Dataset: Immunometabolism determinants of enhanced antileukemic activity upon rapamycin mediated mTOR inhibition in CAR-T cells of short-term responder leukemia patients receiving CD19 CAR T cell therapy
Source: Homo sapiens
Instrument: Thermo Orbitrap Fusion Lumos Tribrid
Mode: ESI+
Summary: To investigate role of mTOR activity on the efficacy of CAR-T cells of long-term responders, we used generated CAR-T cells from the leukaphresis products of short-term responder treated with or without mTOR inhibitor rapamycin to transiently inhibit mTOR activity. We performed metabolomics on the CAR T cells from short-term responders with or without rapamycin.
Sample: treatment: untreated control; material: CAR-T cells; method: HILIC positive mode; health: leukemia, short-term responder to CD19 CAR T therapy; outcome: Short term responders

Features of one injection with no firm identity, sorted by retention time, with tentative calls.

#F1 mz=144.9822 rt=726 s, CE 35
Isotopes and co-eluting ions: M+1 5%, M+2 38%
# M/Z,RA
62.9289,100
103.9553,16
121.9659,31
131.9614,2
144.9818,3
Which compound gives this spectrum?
Likely inorganic or metal-containing ion. Estimated probability 0.80.

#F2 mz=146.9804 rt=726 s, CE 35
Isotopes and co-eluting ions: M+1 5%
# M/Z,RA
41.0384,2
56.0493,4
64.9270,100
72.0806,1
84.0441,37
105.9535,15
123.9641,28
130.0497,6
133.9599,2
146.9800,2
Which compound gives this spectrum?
No annotation.

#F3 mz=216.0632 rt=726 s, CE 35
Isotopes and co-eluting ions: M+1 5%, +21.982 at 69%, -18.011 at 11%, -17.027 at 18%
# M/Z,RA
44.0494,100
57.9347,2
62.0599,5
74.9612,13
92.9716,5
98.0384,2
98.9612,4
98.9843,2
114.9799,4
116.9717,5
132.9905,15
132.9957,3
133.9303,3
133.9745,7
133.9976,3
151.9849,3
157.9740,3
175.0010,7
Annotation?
Likely glycerol-3-phosphoethanolamine, NCCOP(=O)(O)OCC(O)CO (C5H14NO6P, [M+H]+). A better scan would help confirm this. Estimated probability 0.72.
Possible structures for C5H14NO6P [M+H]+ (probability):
- 72% glycerol-3-phosphoethanolamine, NCCOP(=O)(O)OCC(O)CO
- 28% none of these
Assigned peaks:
- 44.0494: C2H6N+
- 62.0599: C2H8NO+

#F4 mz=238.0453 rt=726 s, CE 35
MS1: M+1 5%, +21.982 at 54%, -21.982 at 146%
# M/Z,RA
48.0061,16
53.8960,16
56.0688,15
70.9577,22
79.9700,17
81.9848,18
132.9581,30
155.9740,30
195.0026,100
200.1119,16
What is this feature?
[M+Na]+ of C5H14NO6P; a weak lead is glycerol-3-phosphoethanolamine, NCCOP(=O)(O)OCC(O)CO or something close to it. Much of the strong signal is not assigned to this ion.

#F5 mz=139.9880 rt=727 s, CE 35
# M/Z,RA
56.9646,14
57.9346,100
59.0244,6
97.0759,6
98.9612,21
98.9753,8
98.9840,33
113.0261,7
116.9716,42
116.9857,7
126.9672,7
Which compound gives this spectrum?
Likely inorganic or metal-containing ion. Estimated probability 0.80. The spectrum may be mixed.

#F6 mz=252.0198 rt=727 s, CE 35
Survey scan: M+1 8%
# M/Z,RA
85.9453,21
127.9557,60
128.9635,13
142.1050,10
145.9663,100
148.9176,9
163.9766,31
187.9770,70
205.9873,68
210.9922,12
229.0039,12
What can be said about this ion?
Likely inorganic or metal-containing ion. Estimated probability 0.80.

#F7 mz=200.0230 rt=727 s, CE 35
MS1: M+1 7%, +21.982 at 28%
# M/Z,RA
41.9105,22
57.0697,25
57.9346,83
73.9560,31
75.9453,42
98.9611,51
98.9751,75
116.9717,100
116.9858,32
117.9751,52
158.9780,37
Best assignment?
Likely inorganic or metal-containing ion. Estimated probability 0.80.

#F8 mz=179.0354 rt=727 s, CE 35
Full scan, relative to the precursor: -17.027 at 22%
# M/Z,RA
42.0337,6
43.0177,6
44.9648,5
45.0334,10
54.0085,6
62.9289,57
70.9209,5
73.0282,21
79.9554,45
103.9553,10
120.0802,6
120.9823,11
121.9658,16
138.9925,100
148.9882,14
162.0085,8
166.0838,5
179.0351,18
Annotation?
Small ions: 73.0282 C3H5O2+, 45.0334 C2H5O+, 43.0177 C2H3O+.

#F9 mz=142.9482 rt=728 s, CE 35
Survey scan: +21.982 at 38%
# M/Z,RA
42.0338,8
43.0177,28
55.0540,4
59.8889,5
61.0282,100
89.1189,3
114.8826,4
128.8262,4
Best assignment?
No confident match or formula.

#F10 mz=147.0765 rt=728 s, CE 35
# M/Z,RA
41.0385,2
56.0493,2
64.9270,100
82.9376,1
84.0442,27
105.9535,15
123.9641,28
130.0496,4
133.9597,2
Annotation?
The ion is C5H11N2O3+. Much of the strong signal is not assigned to this ion. The spectrum may be mixed.

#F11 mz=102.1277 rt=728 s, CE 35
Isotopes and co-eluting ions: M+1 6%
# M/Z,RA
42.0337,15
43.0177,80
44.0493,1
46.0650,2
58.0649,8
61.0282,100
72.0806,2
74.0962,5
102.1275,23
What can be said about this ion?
The ion is C6H16N+. Much of the strong signal is not assigned to this ion.

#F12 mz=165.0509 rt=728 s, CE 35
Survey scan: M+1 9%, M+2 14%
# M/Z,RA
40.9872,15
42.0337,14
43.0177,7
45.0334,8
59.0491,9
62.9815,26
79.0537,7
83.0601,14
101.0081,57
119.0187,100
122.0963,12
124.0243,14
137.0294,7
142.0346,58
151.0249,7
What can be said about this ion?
Likely magnesium adduct ion: MgC6H9N2O2+. Estimated probability 0.65.

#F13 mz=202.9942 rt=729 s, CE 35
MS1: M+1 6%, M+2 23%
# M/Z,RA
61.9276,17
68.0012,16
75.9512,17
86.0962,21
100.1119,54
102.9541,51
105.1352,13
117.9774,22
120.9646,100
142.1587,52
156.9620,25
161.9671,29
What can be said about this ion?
Likely inorganic or metal-containing ion. Estimated probability 0.80.

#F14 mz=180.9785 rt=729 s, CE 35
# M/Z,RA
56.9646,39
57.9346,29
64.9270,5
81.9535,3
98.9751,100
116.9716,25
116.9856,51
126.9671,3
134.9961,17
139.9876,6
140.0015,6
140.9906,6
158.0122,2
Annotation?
Likely inorganic or metal-containing ion. Estimated probability 0.80. The spectrum may be mixed.

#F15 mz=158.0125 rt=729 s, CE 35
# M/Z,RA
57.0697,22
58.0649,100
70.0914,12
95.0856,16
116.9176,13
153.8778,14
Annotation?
No annotation. The spectrum may be mixed.

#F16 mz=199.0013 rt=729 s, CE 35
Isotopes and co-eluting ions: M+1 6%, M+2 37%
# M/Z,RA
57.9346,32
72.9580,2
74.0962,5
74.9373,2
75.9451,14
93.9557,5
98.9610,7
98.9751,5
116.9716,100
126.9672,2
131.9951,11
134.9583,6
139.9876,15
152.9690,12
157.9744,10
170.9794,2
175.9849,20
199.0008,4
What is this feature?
Likely inorganic or metal-containing ion. Estimated probability 0.80.

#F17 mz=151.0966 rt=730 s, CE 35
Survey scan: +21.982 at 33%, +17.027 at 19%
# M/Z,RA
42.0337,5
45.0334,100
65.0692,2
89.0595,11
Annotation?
Likely Triethylene glycol, OCCOCCOCCO (C6H14O4, [M+H]+). Likely class: Organooxygen compounds. Estimated probability 0.77.
Possible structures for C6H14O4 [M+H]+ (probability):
- 77% Triethylene glycol, OCCOCCOCCO
- 23% none of these
Assigned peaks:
- 45.0334: C2H5O+
- 89.0595: C4H9O2+ (piece *CCOCCO)

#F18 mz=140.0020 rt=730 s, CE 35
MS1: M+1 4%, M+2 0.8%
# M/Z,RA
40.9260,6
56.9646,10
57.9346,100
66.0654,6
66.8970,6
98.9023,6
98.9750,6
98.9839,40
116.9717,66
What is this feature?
Likely inorganic or metal-containing ion. Estimated probability 0.80.

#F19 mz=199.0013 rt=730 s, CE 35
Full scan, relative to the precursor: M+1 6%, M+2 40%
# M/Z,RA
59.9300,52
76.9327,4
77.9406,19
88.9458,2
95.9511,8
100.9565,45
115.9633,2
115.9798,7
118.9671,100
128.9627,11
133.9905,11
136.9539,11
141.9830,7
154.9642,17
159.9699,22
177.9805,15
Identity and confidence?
Likely inorganic or metal-containing ion. Estimated probability 0.80.

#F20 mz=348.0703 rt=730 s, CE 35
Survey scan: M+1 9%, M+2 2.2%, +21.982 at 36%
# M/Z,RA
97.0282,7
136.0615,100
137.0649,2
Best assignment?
Likely adenosine 5'-monophosphate, Nc1ncnc2c1ncn2C1OC(COP(=O)(O)O)C(O)C1O (C10H14N5O7P, [M+H]+). Likely class: Purine nucleotides. Estimated probability 0.79.
Possible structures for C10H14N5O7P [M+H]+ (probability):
- 79% adenosine 5'-monophosphate, Nc1ncnc2c1ncn2C1OC(COP(=O)(O)O)C(O)C1O
- 5% 2'-Adenylic acid, Nc1ncnc2c1ncn2C1OC(CO)C(O)C1OP(=O)(O)O
- 4% 3'-AMP, Nc1ncnc2c1ncn2C1OC(CO)C(OP(=O)(O)O)C1O
- 3% 7-(5-O-phosphono-ribofuranosyl)-7H-purin-2-amine, N=c1nc2ncn(C3OC(COP(=O)(O)O)C(O)C3O)c2c[nH]1
- 9% none of these
Assigned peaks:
- 97.0282: C5H5O2+
- 136.0615: C5H6N5+ protonated adenine

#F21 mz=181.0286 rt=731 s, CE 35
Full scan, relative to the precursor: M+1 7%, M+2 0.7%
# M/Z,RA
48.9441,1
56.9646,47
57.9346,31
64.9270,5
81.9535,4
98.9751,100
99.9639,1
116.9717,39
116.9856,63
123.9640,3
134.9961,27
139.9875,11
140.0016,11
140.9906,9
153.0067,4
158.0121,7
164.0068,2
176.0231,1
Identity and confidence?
Likely inorganic or metal-containing ion. Estimated probability 0.80.

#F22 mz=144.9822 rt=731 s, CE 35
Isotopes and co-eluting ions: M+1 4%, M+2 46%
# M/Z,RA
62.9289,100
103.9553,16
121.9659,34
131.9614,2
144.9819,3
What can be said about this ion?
Likely inorganic or metal-containing ion. Estimated probability 0.80.

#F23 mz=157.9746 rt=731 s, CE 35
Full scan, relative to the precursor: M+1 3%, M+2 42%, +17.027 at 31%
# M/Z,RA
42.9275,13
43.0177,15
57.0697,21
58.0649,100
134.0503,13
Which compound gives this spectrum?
Unknown.

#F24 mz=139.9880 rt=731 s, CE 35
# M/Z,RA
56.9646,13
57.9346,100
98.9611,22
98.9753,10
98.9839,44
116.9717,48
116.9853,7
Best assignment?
Likely inorganic or metal-containing ion. Estimated probability 0.80. The spectrum may be mixed.

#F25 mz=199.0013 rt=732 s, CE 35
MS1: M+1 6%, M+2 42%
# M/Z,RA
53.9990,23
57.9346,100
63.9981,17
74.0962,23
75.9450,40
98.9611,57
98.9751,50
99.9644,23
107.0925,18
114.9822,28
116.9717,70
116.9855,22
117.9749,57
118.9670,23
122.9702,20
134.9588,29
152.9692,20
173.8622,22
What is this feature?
Likely inorganic or metal-containing ion. Estimated probability 0.80.
